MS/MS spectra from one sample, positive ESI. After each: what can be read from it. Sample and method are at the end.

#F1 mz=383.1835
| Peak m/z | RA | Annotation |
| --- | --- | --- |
| 95.0861 | 53 | C7H11+ |
| 109.1017 | 35 | C8H13+ |
| 119.0863 | 34 | C9H11+ |
| 133.1012 | 33 | C10H13+ |
| 135.1172 | 40 | C10H15+ |
| 147.1166 | 32 | C11H15+ |
| 159.1174 | 35 | C12H15+ |
| 187.1485 | 32 | C14H19+ |
| 365.2835 | 36 |  |
| 383.1842 | 100 | precursor |
What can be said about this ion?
Best ion formula, uncertain: C21H28NaO5+. Eluted at 4.0 min.

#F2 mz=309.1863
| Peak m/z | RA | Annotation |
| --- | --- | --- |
| 111.0267 | 4 |  |
| 167.0896 | 12 |  |
| 294.1616 | 100 | C20H22O2+• |
| 309.1851 | 16 | precursor |
What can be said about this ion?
Best ion formula, uncertain: C21H25O2+. This ion alone may not settle the call. Eluted at 5.3 min.

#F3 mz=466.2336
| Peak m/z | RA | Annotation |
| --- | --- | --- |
| 56.9553 | 6 |  |
| 61.9446 | 6 |  |
| 168.1590 | 6 |  |
| 264.1608 | 7 | C15H22NO3+ |
| 299.1393 | 100 | C17H19N2O3+ |
| 403.9011 | 7 |  |
| 466.2371 | 84 | precursor |
What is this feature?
Ion C26H32N3O5+, likely [M+H]+ of C26H31N3O5; structure open. Eluted at 5.6 min.

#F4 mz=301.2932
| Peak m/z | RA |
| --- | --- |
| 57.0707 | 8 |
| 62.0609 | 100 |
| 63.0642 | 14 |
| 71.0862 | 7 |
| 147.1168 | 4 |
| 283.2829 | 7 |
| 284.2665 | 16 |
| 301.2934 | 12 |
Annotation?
[M+H]+ of C18H37NO2; probably Palmitoylethanolamide, CCCCCCCCCCCCCCCC(=O)NCCO or a near isomer. The selected precursor is its M+1 isotope peak. Eluted at 6.0 min.

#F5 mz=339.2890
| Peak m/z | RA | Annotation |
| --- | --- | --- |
| 57.0707 | 30 | C4H9+ |
| 67.0551 | 18 | C5H7+ |
| 69.0707 | 34 | C5H9+ |
| 81.0705 | 29 | C6H9+ |
| 83.0863 | 23 | C6H11+ |
| 95.0862 | 22 | C7H11+ |
| 97.1020 | 20 | C7H13+ |
| 293.2487 | 29 | C19H33O2+ (loss of C2H6O) |
| 321.2425 | 100 |  |
| 339.2897 | 59 | precursor |
What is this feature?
Ion formula C21H39O3+; adduct and structure open. Possibly formed in the source. Eluted at 5.2 min.

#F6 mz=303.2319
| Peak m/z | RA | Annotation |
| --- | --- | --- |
| 95.0862 | 32 | C7H11+ |
| 109.1019 | 26 | C8H13+ |
| 121.1014 | 29 | C9H13+ |
| 133.1015 | 26 | C10H13+ |
| 135.1173 | 23 | C10H15+ |
| 161.1322 | 28 | C12H17+ |
| 180.1019 | 63 |  |
| 229.1955 | 41 | C17H25+ (loss of C3H6O2) |
| 285.2233 | 29 | C20H29O+ (loss of H2O) |
| 303.2321 | 100 | precursor |
Best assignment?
Ion formula C20H31O2+; adduct and structure open. Eluted at 5.3 min.

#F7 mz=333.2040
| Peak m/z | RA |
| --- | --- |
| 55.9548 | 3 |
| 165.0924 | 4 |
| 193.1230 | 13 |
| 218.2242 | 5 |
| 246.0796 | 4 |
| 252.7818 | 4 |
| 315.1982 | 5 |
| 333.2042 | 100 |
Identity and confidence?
Ion formula C18H30NaO4+; adduct and structure open. This ion alone may not settle the call. Eluted at 4.5 min.

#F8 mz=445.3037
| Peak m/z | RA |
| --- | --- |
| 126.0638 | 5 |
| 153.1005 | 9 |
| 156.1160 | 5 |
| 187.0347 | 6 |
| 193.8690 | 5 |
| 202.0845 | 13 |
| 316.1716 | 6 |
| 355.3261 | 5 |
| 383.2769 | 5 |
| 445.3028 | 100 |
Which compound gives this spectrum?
Ion formula C24H42N2NaO4+; adduct and structure open. This ion alone may not settle the call. Eluted at 4.2 min.

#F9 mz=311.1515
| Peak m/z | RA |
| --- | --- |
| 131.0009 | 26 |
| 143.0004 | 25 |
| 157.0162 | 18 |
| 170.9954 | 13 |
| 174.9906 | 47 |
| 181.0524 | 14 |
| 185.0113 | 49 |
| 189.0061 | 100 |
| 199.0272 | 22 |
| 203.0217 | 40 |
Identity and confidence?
No confident formula. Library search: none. Eluted at 6.3 min.

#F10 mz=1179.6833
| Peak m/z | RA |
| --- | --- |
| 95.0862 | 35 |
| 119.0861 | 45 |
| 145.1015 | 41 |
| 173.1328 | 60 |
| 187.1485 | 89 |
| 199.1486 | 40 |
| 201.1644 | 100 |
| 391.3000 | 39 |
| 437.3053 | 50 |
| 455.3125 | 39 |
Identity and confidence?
Fragments with one fitting formula: 173.1328 C13H17+, 145.1015 C11H13+, 119.0861 C9H11+, 95.0862 C7H11+. No confident formula. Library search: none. Eluted at 3.8 min.

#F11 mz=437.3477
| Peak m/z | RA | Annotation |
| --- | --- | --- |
| 70.0659 | 17 | C4H8N+ |
| 95.0860 | 9 | C7H11+ |
| 109.1019 | 9 | C8H13+ |
| 115.0865 | 11 | C5H11N2O+ |
| 116.0706 | 9 | C5H10NO2+ |
| 121.1020 | 9 | C9H13+ |
| 158.0929 | 33 | C6H12N3O2+ |
| 175.1195 | 17 | C6H15N4O2+ |
| 197.9026 | 9 |  |
| 437.3501 | 100 | precursor |
Annotation?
A weak lead: FA 18:2 amide of arginine, C24H44N4O3, [M+H]+. Eluted at 4.9 min.

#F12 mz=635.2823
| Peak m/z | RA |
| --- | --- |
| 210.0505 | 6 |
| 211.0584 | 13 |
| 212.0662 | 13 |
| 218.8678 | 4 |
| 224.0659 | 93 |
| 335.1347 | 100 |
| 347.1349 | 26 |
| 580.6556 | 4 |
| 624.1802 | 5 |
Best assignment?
Candidate ion formulas, none certain: C34H44NaO10+ (81% of fragment height). If right, neutral C34H44O10, [M+Na]+. If C34H44NaO10+: assigned ions: 347.1349 C15H23O9+, 335.1347 C14H23O9+, 211.0584 C8H12NaO5+. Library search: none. Eluted at 5.6 min.

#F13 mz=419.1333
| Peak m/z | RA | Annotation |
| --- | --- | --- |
| 53.0620 | 5 |  |
| 70.0665 | 6 |  |
| 309.6674 | 7 |  |
| 309.6979 | 9 |  |
| 389.0869 | 71 | C19H17O9+ (loss of C2H6) |
| 404.1119 | 19 | C20H20O9+• |
| 419.1342 | 100 | precursor |
Annotation?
Tentatively Gardenin A, COc1cc(-c2cc(=O)c3c(O)c(OC)c(OC)c(OC)c3o2)cc(OC)c1OC or a related isomer (C21H22O9, [M+H]+). Likely class: Flavonoids. Eluted at 4.1 min.
Ranked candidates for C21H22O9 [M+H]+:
  Gardenin A, COc1cc(-c2cc(=O)c3c(O)c(OC)c(OC)c(OC)c3o2)cc(OC)c1OC: 0.29
  7-Hydroxy-3,3',4',5,6,8-hexamethoxyflavone, COc1ccc(-c2oc3c(OC)c(O)c(OC)c(OC)c3c(=O)c2OC)cc1OC: 0.04
  not listed: 0.67

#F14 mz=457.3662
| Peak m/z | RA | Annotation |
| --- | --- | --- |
| 81.0710 | 11 | C6H9+ |
| 95.0863 | 23 | C7H11+ |
| 107.0861 | 11 | C8H11+ |
| 109.1017 | 17 | C8H13+ |
| 111.0812 | 15 | C7H11O+ |
| 121.1016 | 11 | C9H13+ |
| 133.1016 | 13 | C10H13+ |
| 135.1174 | 12 | C10H15+ |
| 416.2864 | 100 |  |
| 439.3573 | 12 | C30H47O2+ (loss of H2O) |
What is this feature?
Ion C30H49O3+, likely [M+H]+ of C30H48O3; structure open. Eluted at 4.9 min.

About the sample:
Organism: Homo sapiens
Acquired on: Q Exactive
Sample: clinical group: rheumatoid arthritis; material: feces; extract: methanol-water (1:1); method: C18 reverse phase, ESI positive, Q Exactive; time: visit T1; treatment: anti-inflammatory diet
Study: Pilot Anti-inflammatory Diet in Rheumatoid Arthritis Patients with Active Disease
Keywords: rheumatoid arthritis, diet
